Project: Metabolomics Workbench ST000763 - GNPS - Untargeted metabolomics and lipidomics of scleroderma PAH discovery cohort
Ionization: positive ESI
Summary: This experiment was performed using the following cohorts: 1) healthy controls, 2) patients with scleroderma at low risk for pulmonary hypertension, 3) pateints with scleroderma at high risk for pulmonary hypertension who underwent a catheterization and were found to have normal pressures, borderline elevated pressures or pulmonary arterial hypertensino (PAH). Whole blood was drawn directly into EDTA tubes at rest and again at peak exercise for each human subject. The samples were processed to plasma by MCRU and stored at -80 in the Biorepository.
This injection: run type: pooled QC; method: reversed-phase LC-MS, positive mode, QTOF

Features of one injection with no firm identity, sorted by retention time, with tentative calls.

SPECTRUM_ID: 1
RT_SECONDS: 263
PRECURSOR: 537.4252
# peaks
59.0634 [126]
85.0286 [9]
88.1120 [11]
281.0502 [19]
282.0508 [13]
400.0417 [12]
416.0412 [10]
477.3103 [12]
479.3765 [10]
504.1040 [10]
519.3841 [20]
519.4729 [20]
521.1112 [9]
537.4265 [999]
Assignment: By mass alone: 88.1120 C5H14N+, 85.0286 C4H5O2+.

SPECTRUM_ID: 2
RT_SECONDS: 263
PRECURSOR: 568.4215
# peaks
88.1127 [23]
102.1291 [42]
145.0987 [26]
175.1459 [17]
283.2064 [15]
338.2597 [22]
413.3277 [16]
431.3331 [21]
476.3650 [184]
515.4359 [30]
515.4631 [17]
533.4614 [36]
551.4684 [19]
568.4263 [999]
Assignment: By mass alone: 88.1127 C5H14N+.

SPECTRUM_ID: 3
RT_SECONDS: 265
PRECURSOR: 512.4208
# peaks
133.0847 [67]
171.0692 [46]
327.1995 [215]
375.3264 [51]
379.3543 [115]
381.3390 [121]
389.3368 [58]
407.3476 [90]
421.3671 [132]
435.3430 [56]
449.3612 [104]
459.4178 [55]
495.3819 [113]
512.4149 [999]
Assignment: Not annotated.

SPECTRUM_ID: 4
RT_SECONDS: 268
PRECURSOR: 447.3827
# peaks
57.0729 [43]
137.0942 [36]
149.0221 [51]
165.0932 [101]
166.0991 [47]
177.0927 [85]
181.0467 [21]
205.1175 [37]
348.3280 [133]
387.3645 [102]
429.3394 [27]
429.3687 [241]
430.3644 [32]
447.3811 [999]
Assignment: Ion C29H51O3+, likely [M+H]+ of C29H50O3; structure open.

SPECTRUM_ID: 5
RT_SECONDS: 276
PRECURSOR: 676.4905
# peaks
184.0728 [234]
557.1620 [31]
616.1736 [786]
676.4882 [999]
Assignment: Ion formula C36H71NO8P+; adduct and structure open.

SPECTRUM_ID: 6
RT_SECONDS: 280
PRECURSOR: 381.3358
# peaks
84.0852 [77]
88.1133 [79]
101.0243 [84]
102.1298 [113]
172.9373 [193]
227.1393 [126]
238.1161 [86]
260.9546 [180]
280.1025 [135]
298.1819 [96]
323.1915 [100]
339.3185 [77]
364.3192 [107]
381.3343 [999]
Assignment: By mass alone: 101.0243 C4H5O3+.

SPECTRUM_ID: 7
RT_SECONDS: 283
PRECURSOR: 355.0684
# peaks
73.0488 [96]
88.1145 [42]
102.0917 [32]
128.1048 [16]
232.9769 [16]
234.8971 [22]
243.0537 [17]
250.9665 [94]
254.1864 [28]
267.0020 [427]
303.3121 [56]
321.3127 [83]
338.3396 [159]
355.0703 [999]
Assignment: Reads as siloxane background ion.

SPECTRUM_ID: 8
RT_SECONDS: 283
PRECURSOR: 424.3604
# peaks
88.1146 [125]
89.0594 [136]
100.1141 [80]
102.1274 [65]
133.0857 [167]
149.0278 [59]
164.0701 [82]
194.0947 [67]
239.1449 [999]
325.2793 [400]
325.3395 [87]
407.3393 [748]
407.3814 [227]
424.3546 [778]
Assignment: By mass alone: 102.1274 C6H16N+, 89.0594 C4H9O2+.
